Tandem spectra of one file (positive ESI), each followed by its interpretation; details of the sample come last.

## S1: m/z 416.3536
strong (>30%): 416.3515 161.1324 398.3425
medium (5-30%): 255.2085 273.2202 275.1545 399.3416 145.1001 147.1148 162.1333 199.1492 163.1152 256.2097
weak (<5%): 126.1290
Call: Tentatively Tomatidine, CC1CCC2(NC1)OC1CC3C4CCC5CC(O)CCC5(C)C4CCC3(C)C1C2C (C27H45NO2, [M+H]+). Class: Steroids and steroid derivatives. This scan alone may not settle the call. Confidence 0.52. Retention time: 6.9 min.
Candidates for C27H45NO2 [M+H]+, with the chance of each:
0.52 Tomatidine, CC1CCC2(NC1)OC1CC3C4CCC5CC(O)CCC5(C)C4CCC3(C)C1C2C
0.06 C=C(CN)CCC1OC2CC3C4CCC5CC(O)CCC5(C)C4CCC3(C)C2C1C
0.04 Teinemine, CC1CCC(C(C)C2C(O)CC3C4CC=C5CC(O)CCC5(C)C4CCC32C)NC1
0.38 something else
Peaks:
416.3515 C27H46NO2+ (precursor)
398.3425 C27H44NO+
273.2202 C19H29O+
199.1492 C15H19+
161.1324 C12H17+

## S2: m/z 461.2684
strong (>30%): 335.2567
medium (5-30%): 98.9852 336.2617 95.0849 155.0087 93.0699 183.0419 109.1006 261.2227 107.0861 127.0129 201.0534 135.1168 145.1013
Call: [M+H]+ of C23H41O7P; a weak lead is CCC=CCC=CCC=CCCCCCCCC(=O)OCC(O)COP(=O)(O)OCC or something close to it. Class: Glycerophospholipids. Confidence 0.52. Retention time: 6.9 min.
Candidates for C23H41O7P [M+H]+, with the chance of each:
0.24 CCC=CCC=CCC=CCCCCCCCC(=O)OCC(O)COP(=O)(O)OCC
0.04 CCC=CCC=CCC=CCCCCCCCC(=O)OC(CO)COP(=O)(O)OCC (in silico)
0.72 something else
Peaks:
335.2567 C21H35O3+
261.2227 C18H29O+
183.0419 C5H12O5P+
145.1013 C11H13+
135.1168 C10H15+
109.1006 C8H13+
107.0861 C8H11+
95.0849 C7H11+
93.0699 C7H9+

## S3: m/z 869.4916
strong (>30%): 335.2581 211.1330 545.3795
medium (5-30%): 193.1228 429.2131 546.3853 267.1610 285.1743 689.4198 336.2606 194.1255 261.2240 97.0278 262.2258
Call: Losses from the precursor: C12H20O10 to 545.3795. No formula scored well. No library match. Retention time: 7.2 min.

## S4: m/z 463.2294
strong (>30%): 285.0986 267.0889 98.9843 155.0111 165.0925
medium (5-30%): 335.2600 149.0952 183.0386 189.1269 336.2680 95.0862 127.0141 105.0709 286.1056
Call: Small ions: 95.0862 C7H11+. No formula scored well. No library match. Retention time: 7.2 min.

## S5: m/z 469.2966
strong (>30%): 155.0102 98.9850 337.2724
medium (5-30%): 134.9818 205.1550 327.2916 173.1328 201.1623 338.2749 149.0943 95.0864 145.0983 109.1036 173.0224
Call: A weak lead: LPG O-16:1, C22H45O8P, [M+H]+. This scan alone may not settle the call. Confidence 0.58. Retention time: 7.4 min.
Peaks:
337.2724 C21H37O3+
173.1328 C13H17+
155.0102 C3H8O5P+
98.9850 H4O4P+
95.0864 C7H11+

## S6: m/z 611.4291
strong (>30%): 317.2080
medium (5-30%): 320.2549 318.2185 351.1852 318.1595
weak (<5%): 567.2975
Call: Best ion formula, uncertain: C36H60NaO6+. This scan alone may not settle the call. Confidence 0.82. Retention time: 7.7 min.
Peaks:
318.2185 C20H30O3+•
317.2080 C18H30NaO3+

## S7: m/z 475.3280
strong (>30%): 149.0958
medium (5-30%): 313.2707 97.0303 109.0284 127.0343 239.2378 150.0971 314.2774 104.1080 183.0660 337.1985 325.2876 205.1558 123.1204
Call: Small ions: 109.0284 C6H5O2+. No formula scored well. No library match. Retention time: 7.8 min.

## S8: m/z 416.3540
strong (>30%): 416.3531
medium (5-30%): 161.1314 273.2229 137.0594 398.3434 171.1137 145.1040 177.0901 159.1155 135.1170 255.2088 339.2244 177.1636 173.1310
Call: Best ion formula, uncertain: C27H46NO2+. Retention time: 7.9 min.

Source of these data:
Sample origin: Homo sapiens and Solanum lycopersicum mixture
MS platform: maXis
Preparation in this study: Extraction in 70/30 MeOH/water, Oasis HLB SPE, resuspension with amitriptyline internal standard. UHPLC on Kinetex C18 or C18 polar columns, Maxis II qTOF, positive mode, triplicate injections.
Serum percent: 0
Extract: 70/30 methanol/water, SPE Oasis HLB
Material: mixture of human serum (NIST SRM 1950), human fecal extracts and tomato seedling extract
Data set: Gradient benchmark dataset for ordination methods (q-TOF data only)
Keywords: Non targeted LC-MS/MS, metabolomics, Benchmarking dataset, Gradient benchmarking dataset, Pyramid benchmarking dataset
